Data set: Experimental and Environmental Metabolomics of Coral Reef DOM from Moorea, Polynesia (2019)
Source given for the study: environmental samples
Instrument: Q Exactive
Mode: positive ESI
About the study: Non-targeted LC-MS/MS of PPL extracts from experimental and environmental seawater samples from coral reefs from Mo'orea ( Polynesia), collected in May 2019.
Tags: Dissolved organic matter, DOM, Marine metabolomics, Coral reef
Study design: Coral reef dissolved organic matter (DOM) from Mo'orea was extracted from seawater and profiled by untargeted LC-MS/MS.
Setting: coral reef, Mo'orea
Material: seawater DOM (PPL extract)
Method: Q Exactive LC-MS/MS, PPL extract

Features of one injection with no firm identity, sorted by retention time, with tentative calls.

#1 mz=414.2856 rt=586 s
83.0493 3
95.0492 77 C6H7O+
97.0649 21 C6H9O+
107.0857 2
109.0649 5 C7H9O+
113.0598 2
121.1013 2
125.0962 2
135.0805 4
139.0754 47 C8H11O2+
139.1115 3
147.1170 3
149.0962 7
151.0755 5 C9H11O2+
155.1067 4
167.1068 100 C10H15O2+
173.1175 5 C9H17O3+
189.1120 2
207.1381 8 C13H19O2+
225.1487 8 C13H21O3+
Assignment: Ion C22H40NO6+, likely [M+NH4]+ of C22H36O6; structure open.

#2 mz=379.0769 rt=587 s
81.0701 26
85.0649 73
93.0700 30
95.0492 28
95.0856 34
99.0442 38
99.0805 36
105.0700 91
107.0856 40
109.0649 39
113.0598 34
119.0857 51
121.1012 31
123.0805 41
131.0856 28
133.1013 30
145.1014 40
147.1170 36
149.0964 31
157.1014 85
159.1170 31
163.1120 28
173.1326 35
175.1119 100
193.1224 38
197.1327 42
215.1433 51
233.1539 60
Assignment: Fragments with one fitting formula: 173.1326 C13H17+, 163.1120 C11H15O+, 159.1170 C12H15+, 157.1014 C12H13+, 147.1170 C11H15+, 145.1014 C11H13+, 131.0856 C10H11+, 119.0857 C9H11+, 113.0598 C6H9O2+, 109.0649 C7H9O+, 107.0856 C8H11+, 105.0700 C8H9+, 99.0805 C6H11O+, 99.0442 C5H7O2+, 95.0856 C7H11+, 95.0492 C6H7O+, 93.0700 C7H9+, 85.0649 C5H9O+, 81.0701 C6H9+. Tentative formulas, best first: C16H20BrN4O2+ (score 0.32, explains 94%); C19H20ClO4S+ (score 0.12, explains 94%). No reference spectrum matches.

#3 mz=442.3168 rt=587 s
81.0701 40 C6H9+
85.0650 40 C5H9O+
93.0700 64 C7H9+
95.0492 55 C6H7O+
95.0856 100 C7H11+
97.0649 39 C6H9O+
99.0441 43 C5H7O2+
107.0857 78 C8H11+
109.0649 51 C7H9O+
109.1013 86 C8H13+
111.0805 47 C7H11O+
119.0857 62 C9H11+
121.1013 66
133.1014 53
135.1169 54 C10H15+
145.1014 55 C11H13+
147.1170 74 C11H15+
149.0964 41
153.0912 44 C9H13O2+
159.1170 42 C12H15+
163.1120 50 C11H15O+
165.1277 43 C11H17O+
167.1068 67 C10H15O2+
217.1591 47 C15H21O+
235.1695 50 C15H23O2+
270.1610 53
277.2165 74 C18H29O2+
407.2381 46
Assignment: Ion C24H44NO6+, likely [M+NH4]+ of C24H40O6; structure open. This scan alone may not settle the call.
Candidates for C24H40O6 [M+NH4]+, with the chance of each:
- 16% muqubilone, CC(=O)CCCC(C)(C)C(=O)CCC(C)=CCCC1(C)CCC(C(C)C(=O)O)OO1
- 8% GEX1Q5, CC(=CC=CC(C)CC1(C)OC1C(C)C(O)C(C)O)C1OC(CC(=O)O)CCC1C
- 5% COC(C(C)O)C(C)C1OC1(C)CCC=CC=C(C)C1OC(CC(=O)O)CCC1C
- 71% other

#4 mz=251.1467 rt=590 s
93.0700 7 C7H9+
95.0856 7 C7H11+
99.0441 12
105.0699 9 C8H9+
107.0856 8 C8H11+
109.0649 9 C7H9O+
119.0857 7 C9H11+
123.0805 9
133.1013 10
145.1013 9 C11H13+
147.1169 7 C11H15+
149.0420 7 C9H9S+
159.1170 9 C12H15+ (loss of C3H8OS)
163.0577 34 C10H11S+ (loss of C5H12O)
164.0655 10 C10H12S+•
171.1170 8 C13H15+ (loss of C2H8OS)
173.1327 9 C13H17+ (loss of C2H6OS)
175.1120 8 C12H15O+ (loss of C3H8S)
177.0734 26 C11H13S+ (loss of C4H10O)
179.0891 20 C11H15S+ (loss of C4H8O)
191.0891 32 C12H15S+ (loss of C3H8O)
191.1430 7 C13H19O+ (loss of C2H4S)
200.1560 30 C15H20+•
201.1638 8 C15H21+ (loss of H2OS)
204.0969 13 C13H16S+•
205.1048 35 C13H17S+ (loss of C2H6O)
233.1536 11
251.1456 100 C15H23OS+ precursor
Assignment: Ion formula probably C15H23OS+.

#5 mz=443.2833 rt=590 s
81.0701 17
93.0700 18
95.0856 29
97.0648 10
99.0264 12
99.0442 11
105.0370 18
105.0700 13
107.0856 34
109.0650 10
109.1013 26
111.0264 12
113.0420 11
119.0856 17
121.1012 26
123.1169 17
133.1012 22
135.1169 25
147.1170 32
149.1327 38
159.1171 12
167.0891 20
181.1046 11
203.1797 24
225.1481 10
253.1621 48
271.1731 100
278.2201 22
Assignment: Ion formula probably C23H40NO7+. What was isolated is the M+1 isotope of that ion.

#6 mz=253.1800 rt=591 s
81.0700 14 C6H9+
91.0212 20
93.0699 18 C7H9+
95.0855 24 C7H11+
101.0420 87
105.0699 24 C8H9+
107.0855 48 C8H11+
109.0648 15 C7H9O+
109.1012 20 C8H13+
113.0597 37 C6H9O2+
119.0856 36 C9H11+
121.1012 39
125.0962 14 C8H13O+
133.1012 39
134.1091 15 C10H14+•
135.1168 22 C10H15+
147.1168 57 C11H15+
149.1325 22 C11H17+
161.1325 28 C12H17+ (loss of C3H8O3)
163.1118 28 C11H15O+ (loss of C4H10O2)
163.1481 24 C12H19+ (loss of C3H6O3)
175.0754 85
175.1482 21 C13H19+ (loss of C2H6O3)
189.1638 15 C14H21+ (loss of CH2O2 + H2O)
203.1795 100
204.1874 33
235.1119 92
235.1694 19 C15H23O2+ (loss of H2O)
Assignment: Ion C15H25O3+, likely [M+H]+ of C15H24O3; structure open.

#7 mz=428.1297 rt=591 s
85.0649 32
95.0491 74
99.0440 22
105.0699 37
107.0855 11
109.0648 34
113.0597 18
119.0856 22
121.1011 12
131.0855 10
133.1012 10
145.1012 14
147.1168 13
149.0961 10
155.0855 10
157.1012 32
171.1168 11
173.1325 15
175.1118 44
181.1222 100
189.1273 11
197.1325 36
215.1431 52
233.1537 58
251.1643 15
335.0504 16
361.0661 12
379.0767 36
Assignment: Fragments with one fitting formula: 173.1325 C13H17+, 171.1168 C13H15+, 157.1012 C12H13+, 155.0855 C12H11+, 147.1168 C11H15+, 145.1012 C11H13+, 131.0855 C10H11+, 119.0856 C9H11+, 113.0597 C6H9O2+, 109.0648 C7H9O+, 107.0855 C8H11+, 105.0699 C8H9+, 99.0440 C5H7O2+, 95.0491 C6H7O+, 85.0649 C5H9O+. Tentative formulas, best first: C17H22N3O10+ (score 0.46, explains 97%). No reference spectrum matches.

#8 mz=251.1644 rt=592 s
93.0700 24 C7H9+
95.0856 24 C7H11+
99.0441 55 C5H7O2+
105.0700 25 C8H9+
107.0855 26 C8H11+
109.0648 23 C7H9O+
119.0856 21 C9H11+
121.1012 18
123.0805 27
133.1013 29
145.1013 27 C11H13+
147.1169 23 C11H15+
157.1013 18 C12H13+ (loss of C3H10O3)
159.1170 26 C12H15+ (loss of C3H8O3)
163.0577 91
164.0655 26
171.1169 22 C13H15+ (loss of C2H8O3)
173.1326 31 C13H17+ (loss of C2H6O3)
175.1119 24 C12H15O+ (loss of C3H8O2)
177.0734 72
179.0892 55
191.0891 91
191.1431 69 C13H19O+ (loss of C2H4O2)
200.1560 96
201.1639 22
204.0969 42
205.1047 100
233.1538 29 C15H21O2+ (loss of H2O)
Assignment: Ion C15H23O3+, likely [M+H]+ of C15H22O3; structure open.

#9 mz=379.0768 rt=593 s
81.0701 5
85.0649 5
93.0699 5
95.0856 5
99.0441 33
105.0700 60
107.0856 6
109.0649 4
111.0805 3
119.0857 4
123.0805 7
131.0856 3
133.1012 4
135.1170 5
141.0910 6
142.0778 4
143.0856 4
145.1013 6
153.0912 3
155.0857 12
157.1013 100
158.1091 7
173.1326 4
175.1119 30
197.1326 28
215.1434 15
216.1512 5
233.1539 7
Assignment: Fragments with one fitting formula: 157.1013 C12H13+, 155.0857 C12H11+, 145.1013 C11H13+, 141.0910 C8H13O2+, 107.0856 C8H11+, 105.0700 C8H9+, 99.0441 C5H7O2+, 95.0856 C7H11+, 93.0699 C7H9+. Tentative formulas, best first: C19H20ClO4S+ (score 0.14, explains 96%); C16H15N2O9+ (score 0.09, explains 81%). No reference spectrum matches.

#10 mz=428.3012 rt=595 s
81.0701 4 C6H9+
85.0649 5 C5H9O+
93.0699 6 C7H9+
95.0492 6 C6H7O+
95.0856 4 C7H11+
97.0649 4 C6H9O+
99.0441 29 C5H7O2+
105.0699 45 C8H9+
107.0856 7 C8H11+
109.0648 7 C7H9O+
121.1012 4
123.0804 7
135.1168 6 C10H15+
141.0910 8 C8H13O2+
145.1013 6 C11H13+
155.0857 10 C12H11+
157.1013 100 C12H13+
158.1091 5
163.1118 4
175.1118 29 C12H15O+
181.1223 8 C11H17O2+
197.1325 47 C15H17+
215.1432 35 C15H19O+
216.1512 7
233.1538 23 C15H21O2+
251.1640 4 C15H23O3+
343.0557 6
361.0661 8
Assignment: Ion formula probably C23H42NO6+.

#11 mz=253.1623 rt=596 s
101.0419 12 C5H9S+
105.0699 3
107.0855 4 C8H11+
119.0855 7 C9H11+
121.1012 4
133.1011 9
134.1089 2
135.1167 3
147.1168 100 C11H15+
149.1324 4 C11H17+
161.1325 20 C12H17+ (loss of C3H8OS)
175.1481 4
203.1794 33 C15H23+ (loss of H2OS)
204.1872 5
253.1617 9 C15H25OS+ precursor
Assignment: Ion formula probably C15H25OS+.

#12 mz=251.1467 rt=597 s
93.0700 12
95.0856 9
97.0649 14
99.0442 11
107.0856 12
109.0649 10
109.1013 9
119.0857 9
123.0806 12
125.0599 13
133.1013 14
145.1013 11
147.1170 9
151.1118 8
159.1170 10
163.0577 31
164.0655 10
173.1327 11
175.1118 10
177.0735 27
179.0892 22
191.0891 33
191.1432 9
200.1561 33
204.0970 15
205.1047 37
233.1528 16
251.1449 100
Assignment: Precursor loses C2H6O to 205.1047. Tentative formulas, best first: C15H23OS+ (score 0.90, explains 87%). If C15H23OS+: main product ions: 205.1047 C13H17S+, 191.1432 C13H19O+, 191.0891 C12H15S+, 179.0892 C11H15S+, 177.0735 C11H13S+, 175.1118 C12H15O+, 173.1327 C13H17+, 163.0577 C10H11S+, 159.1170 C12H15+, 151.1118 C10H15O+, 147.1170 C11H15+, 145.1013 C11H13+, 119.0857 C9H11+, 109.1013 C8H13+, 109.0649 C7H9O+, 107.0856 C8H11+, 97.0649 C6H9O+, 95.0856 C7H11+, 93.0700 C7H9+. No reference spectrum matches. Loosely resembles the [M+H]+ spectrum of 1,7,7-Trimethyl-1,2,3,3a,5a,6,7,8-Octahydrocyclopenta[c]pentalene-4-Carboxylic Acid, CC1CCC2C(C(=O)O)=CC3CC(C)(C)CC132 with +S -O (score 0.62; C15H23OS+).

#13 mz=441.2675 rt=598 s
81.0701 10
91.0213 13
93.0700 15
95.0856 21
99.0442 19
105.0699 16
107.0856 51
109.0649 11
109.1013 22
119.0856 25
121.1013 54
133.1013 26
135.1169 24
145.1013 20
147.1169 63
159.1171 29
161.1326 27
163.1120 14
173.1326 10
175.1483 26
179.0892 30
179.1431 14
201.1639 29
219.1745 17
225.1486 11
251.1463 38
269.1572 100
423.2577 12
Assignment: Precursor loses H2O to 423.2577. Tentative formulas, best first: C24H41O5S+ (score 0.52, explains 100%). If C24H41O5S+: peaks explained: 423.2577 C24H39O4S+, 269.1572 C15H25O2S+, 251.1463 C15H23OS+, 225.1486 C13H21O3+, 219.1745 C15H23O+, 201.1639 C15H21+, 179.1431 C12H19O+, 179.0892 C11H15S+, 175.1483 C13H19+, 173.1326 C13H17+, 163.1120 C11H15O+, 161.1326 C12H17+, 159.1171 C12H15+, 147.1169 C11H15+, 145.1013 C11H13+, 135.1169 C10H15+, 119.0856 C9H11+, 109.1013 C8H13+, 109.0649 C7H9O+, 107.0856 C8H11+, 105.0699 C8H9+, 99.0442 C5H7O2+, 95.0856 C7H11+, 93.0700 C7H9+, 91.0213 C3H7OS+, 81.0701 C6H9+. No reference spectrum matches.

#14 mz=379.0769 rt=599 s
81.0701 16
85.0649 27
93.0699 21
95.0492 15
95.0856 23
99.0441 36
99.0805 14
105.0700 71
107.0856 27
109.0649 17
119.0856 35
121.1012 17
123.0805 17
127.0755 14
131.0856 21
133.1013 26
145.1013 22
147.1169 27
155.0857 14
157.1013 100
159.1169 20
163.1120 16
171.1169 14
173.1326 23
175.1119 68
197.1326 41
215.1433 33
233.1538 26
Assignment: Fragments with one fitting formula: 173.1326 C13H17+, 171.1169 C13H15+, 163.1120 C11H15O+, 159.1169 C12H15+, 157.1013 C12H13+, 155.0857 C12H11+, 147.1169 C11H15+, 145.1013 C11H13+, 131.0856 C10H11+, 127.0755 C7H11O2+, 119.0856 C9H11+, 109.0649 C7H9O+, 107.0856 C8H11+, 105.0700 C8H9+, 99.0805 C6H11O+, 99.0441 C5H7O2+, 95.0856 C7H11+, 95.0492 C6H7O+, 93.0699 C7H9+, 85.0649 C5H9O+, 81.0701 C6H9+. Tentative formulas, best first: C16H20BrN4O2+ (score 0.30, explains 95%); C19H20ClO4S+ (score 0.11, explains 95%). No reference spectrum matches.

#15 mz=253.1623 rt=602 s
81.0701 9 C6H9+
91.0213 10 C3H7OS+
93.0700 13 C7H9+
95.0856 14 C7H11+
101.0420 80 C5H9S+
105.0699 26 C8H9+
107.0856 34 C8H11+
109.0649 12 C7H9O+
109.1013 12 C8H13+
113.0597 21
119.0856 33 C9H11+
121.1012 29
125.0961 9 C8H13O+
133.1012 36
134.1090 11 C10H14+•
135.1169 17 C10H15+
147.1169 100 C11H15+
149.1326 18 C11H17+
161.1326 42 C12H17+ (loss of C3H8OS)
163.1118 26 C11H15O+ (loss of C4H10S)
175.1482 18 C13H19+ (loss of C2H6OS)
189.1639 21 C14H21+ (loss of CH4OS)
197.1170 10
203.1796 77 C15H23+ (loss of H2OS)
204.1874 36 C15H24+•
217.1589 10 C15H21O+ (loss of H4S)
235.1695 12
253.1607 30 C15H25OS+ precursor
Assignment: Ion formula probably C15H25OS+.

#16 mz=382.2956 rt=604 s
81.0701 32 C6H9+
85.0650 24 C5H9O+
89.0598 26
93.0701 27 C7H9+
95.0856 44 C7H11+
105.0700 23 C8H9+
107.0857 65 C8H11+
109.0650 34 C7H9O+
109.1013 37 C8H13+
111.0806 23 C7H11O+
119.0857 33 C9H11+
121.1013 61
123.0807 28
131.0856 33 C10H11+
133.1014 21
137.0962 22 C9H13O+
141.0912 29 C8H13O2+
149.0963 79
150.0997 29
154.1228 100 C9H16NO+
157.0779 31
163.1122 28 C11H15O+
163.1336 24 C8H19O3+
167.1070 60 C10H15O2+
172.1333 56 C9H18NO2+
203.0837 46
332.2590 40 C21H34NO2+ (loss of CH6O2)
350.2697 50 C21H36NO3+ (loss of CH4O)
Assignment: Composition C22H40NO4+; not identified further. This scan alone may not settle the call.

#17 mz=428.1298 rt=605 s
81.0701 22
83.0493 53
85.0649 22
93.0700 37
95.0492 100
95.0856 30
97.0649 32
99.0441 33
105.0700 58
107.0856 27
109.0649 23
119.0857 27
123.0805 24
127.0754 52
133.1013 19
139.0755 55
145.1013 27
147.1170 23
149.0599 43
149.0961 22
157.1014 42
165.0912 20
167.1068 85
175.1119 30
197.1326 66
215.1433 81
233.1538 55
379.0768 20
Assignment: Tentative formulas, best first: C17H22N3O10+ (score 0.77, explains 100%); C26H19FNO4+ (score 0.17, explains 95%). If right, neutral C17H21N3O10, [M+H]+. If C17H22N3O10+: fragment formulas: 379.0768 C16H15N2O9+, 233.1538 C15H21O2+, 215.1433 C15H19O+, 197.1326 C15H17+, 175.1119 C12H15O+, 167.1068 C10H15O2+, 165.0912 C10H13O2+, 157.1014 C12H13+, 149.0599 C9H9O2+, 147.1170 C11H15+, 145.1013 C11H13+, 139.0755 C8H11O2+, 127.0754 C7H11O2+, 119.0857 C9H11+, 109.0649 C7H9O+, 107.0856 C8H11+, 105.0700 C8H9+, 99.0441 C5H7O2+, 97.0649 C6H9O+, 95.0856 C7H11+, 95.0492 C6H7O+, 93.0700 C7H9+, 85.0649 C5H9O+, 83.0493 C5H7O+, 81.0701 C6H9+. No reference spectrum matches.

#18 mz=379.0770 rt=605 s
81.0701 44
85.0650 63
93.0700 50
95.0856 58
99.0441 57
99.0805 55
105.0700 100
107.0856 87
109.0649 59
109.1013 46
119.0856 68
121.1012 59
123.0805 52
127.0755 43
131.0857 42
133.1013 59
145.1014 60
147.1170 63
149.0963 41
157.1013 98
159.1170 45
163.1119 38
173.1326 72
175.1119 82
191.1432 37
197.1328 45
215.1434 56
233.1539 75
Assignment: Fragments with one fitting formula: 173.1326 C13H17+, 163.1119 C11H15O+, 159.1170 C12H15+, 157.1013 C12H13+, 147.1170 C11H15+, 145.1014 C11H13+, 131.0857 C10H11+, 127.0755 C7H11O2+, 119.0856 C9H11+, 109.1013 C8H13+, 109.0649 C7H9O+, 107.0856 C8H11+, 105.0700 C8H9+, 99.0805 C6H11O+, 99.0441 C5H7O2+, 95.0856 C7H11+, 93.0700 C7H9+, 85.0650 C5H9O+, 81.0701 C6H9+. Tentative formulas, best first: C16H20BrN4O2+ (score 0.30, explains 95%); C19H20ClO4S+ (score 0.12, explains 95%). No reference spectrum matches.

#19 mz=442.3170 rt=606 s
81.0701 11 C6H9+
93.0700 12 C7H9+
95.0492 16 C6H7O+
95.0856 14 C7H11+
97.0649 13 C6H9O+
99.0442 11 C5H7O2+
107.0857 18 C8H11+
109.0649 100 C7H9O+
109.1013 10 C8H13+
111.0805 11 C7H11O+
119.0855 9 C9H11+
121.1013 19
123.0805 12
125.0963 27 C8H13O+
133.1013 13
135.1170 13 C10H15+
141.0910 12 C8H13O2+
145.1013 10 C11H13+
147.1170 11 C11H15+
149.0963 13
153.0911 11 C9H13O2+
163.1119 20 C11H15O+
167.1070 10 C10H15O2+
175.1483 10 C13H19+
181.1224 72 C11H17O2+
217.1590 11 C15H21O+
235.1696 38 C15H23O2+
253.1801 18 C15H25O3+
Assignment: Ion C24H44NO6+, likely [M+NH4]+ of C24H40O6; structure open.
